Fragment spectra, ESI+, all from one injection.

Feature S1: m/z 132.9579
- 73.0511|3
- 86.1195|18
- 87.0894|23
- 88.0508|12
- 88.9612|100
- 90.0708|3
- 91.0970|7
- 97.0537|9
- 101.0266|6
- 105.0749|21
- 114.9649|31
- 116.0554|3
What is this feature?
Likely inorganic or metal-containing ion. This scan alone may not settle the call. Eluted at 6.9 min.

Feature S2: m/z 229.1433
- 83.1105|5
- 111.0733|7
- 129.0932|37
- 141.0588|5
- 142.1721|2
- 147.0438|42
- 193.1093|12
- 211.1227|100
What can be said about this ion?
Best ion formula, uncertain: C12H21O4+. This scan alone may not settle the call. Some main peaks are unassigned, so the spectrum may be mixed. Eluted at 6.9 min.

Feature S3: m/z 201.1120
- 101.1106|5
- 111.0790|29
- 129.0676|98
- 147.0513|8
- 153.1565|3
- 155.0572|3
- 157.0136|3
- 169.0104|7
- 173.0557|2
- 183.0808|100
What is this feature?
Best ion formula, uncertain: C10H17O4+. This scan alone may not settle the call. Some main peaks are unassigned, so the spectrum may be mixed. Eluted at 6.9 min.

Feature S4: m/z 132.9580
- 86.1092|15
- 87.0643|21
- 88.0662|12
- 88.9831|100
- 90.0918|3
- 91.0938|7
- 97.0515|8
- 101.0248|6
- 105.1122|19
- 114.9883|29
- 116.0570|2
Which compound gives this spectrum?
Likely inorganic or metal-containing ion. This scan alone may not settle the call. Eluted at 6.9 min.

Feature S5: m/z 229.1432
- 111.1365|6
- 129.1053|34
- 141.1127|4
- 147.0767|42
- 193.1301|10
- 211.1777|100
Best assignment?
Best ion formula, uncertain: C12H21O4+. This scan alone may not settle the call. Some main peaks are unassigned, so the spectrum may be mixed. Eluted at 6.9 min.

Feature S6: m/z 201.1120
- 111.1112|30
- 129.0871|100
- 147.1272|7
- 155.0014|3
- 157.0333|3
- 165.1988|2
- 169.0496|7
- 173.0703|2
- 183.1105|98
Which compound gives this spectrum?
Best ion formula, uncertain: C10H17O4+. This scan alone may not settle the call. Some main peaks are unassigned, so the spectrum may be mixed. Eluted at 6.9 min.

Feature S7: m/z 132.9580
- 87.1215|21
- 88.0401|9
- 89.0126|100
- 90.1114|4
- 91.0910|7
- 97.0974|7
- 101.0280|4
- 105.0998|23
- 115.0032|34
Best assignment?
Likely inorganic or metal-containing ion. This scan alone may not settle the call. Eluted at 6.9 min.

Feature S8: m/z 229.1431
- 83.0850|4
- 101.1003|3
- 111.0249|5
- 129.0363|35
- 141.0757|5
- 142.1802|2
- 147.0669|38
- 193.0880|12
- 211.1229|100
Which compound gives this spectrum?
Ion formula C12H21O4+; adduct and structure open. This scan alone may not settle the call. Some main peaks are unassigned, so the spectrum may be mixed. Eluted at 6.9 min.

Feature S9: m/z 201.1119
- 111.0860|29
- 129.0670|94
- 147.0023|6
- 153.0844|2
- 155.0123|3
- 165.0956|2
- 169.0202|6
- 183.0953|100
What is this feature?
Best ion formula, uncertain: C10H17O4+. This scan alone may not settle the call. Some main peaks are unassigned, so the spectrum may be mixed. Eluted at 6.9 min.

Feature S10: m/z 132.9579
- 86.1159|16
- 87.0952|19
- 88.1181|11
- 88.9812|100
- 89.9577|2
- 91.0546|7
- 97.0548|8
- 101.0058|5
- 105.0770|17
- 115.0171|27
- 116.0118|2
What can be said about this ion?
Likely inorganic or metal-containing ion. This scan alone may not settle the call. Eluted at 6.9 min.

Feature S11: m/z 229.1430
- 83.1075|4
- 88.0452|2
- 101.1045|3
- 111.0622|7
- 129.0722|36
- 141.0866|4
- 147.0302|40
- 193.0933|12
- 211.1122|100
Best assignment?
Ion formula C12H21O4+; adduct and structure open. This scan alone may not settle the call. Some main peaks are unassigned, so the spectrum may be mixed. Eluted at 6.9 min.

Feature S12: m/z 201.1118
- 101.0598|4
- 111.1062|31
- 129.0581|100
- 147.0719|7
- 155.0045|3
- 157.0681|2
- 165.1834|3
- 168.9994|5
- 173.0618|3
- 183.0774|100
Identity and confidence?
Best ion formula, uncertain: C10H17O4+. This scan alone may not settle the call. Some main peaks are unassigned, so the spectrum may be mixed. Eluted at 6.9 min.

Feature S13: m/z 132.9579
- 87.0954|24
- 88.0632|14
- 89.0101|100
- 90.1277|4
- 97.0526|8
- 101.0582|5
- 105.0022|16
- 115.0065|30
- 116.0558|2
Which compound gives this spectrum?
Likely inorganic or metal-containing ion. This scan alone may not settle the call. Eluted at 6.9 min.

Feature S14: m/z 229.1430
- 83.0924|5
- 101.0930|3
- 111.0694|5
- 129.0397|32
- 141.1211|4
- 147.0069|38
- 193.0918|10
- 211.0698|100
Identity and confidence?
Best ion formula, uncertain: C12H21O4+. This scan alone may not settle the call. Some main peaks are unassigned, so the spectrum may be mixed. Eluted at 6.9 min.

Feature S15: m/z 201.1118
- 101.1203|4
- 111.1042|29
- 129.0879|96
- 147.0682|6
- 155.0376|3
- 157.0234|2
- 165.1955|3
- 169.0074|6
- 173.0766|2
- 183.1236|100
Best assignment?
Best ion formula, uncertain: C10H17O4+. This scan alone may not settle the call. Some main peaks are unassigned, so the spectrum may be mixed. Eluted at 7.0 min.

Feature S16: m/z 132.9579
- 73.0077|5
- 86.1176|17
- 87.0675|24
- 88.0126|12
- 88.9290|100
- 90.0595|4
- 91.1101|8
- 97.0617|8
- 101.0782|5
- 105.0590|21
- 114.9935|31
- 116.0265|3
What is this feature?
Likely inorganic or metal-containing ion. This scan alone may not settle the call. Eluted at 7.0 min.

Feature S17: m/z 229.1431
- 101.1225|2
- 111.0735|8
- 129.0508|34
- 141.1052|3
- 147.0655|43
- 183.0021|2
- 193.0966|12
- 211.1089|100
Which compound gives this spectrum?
Ion formula C12H21O4+; adduct and structure open. This scan alone may not settle the call. Some main peaks are unassigned, so the spectrum may be mixed. Eluted at 7.0 min.

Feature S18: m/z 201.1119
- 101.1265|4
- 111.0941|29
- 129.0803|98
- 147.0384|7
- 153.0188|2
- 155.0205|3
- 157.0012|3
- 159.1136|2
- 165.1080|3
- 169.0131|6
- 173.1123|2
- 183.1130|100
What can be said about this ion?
Best ion formula, uncertain: C10H17O4+. This scan alone may not settle the call. Some main peaks are unassigned, so the spectrum may be mixed. Eluted at 7.0 min.

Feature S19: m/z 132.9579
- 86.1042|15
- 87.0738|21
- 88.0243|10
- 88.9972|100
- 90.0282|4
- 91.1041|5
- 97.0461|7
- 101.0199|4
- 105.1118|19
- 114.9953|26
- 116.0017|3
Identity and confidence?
Likely inorganic or metal-containing ion. This scan alone may not settle the call. Eluted at 7.0 min.

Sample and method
Organism or sample type: Homo sapiens
Acquired on: LTQ Orbitrap Velos (Thermo Scientific)
Material: maternal plasma
Study: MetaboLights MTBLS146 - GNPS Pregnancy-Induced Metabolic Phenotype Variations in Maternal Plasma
